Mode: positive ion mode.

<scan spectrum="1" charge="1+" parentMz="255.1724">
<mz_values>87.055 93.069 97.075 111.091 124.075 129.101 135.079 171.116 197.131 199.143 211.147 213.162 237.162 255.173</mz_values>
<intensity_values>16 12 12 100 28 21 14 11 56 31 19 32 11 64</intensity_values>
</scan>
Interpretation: Mass differences fit H2O to 237.162, C2H2O to 213.162. Small ions: 171.116 C13H15+, 135.079 C9H11O+, 93.069 C7H9+. No confident formula. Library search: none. Eluted at 580 s.

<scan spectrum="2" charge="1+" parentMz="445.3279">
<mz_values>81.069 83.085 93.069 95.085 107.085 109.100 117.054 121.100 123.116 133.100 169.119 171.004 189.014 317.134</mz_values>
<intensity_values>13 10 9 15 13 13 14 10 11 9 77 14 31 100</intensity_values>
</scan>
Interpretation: Tentative composition C28H45O4+. Eluted at 581 s.

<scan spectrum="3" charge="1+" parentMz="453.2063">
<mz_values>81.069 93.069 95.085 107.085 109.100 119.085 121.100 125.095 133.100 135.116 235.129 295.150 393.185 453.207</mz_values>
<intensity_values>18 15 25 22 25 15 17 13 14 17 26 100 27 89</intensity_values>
<ion>"C6H9+" "C7H9+" "C7H11+" "C8H11+" "C8H13+" "C9H11+" "C9H13+" "C8H13O+" "C10H13+" "C10H15+" "C12H20NaO3+" "C14H24NaO5+" "C19H30NaO7+ (C2H4O2 lost)" "C21H34NaO9+ precursor"</ion>
</scan>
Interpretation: Tentative composition C21H34NaO9+. Eluted at 584 s.

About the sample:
Source given for the study: environmental samples
Acquired on: Q Exactive
Run details: material: sea spray aerosol; bloom: 2; setting: BEAST 2018 mesocosm experiment; time: time point A
Project: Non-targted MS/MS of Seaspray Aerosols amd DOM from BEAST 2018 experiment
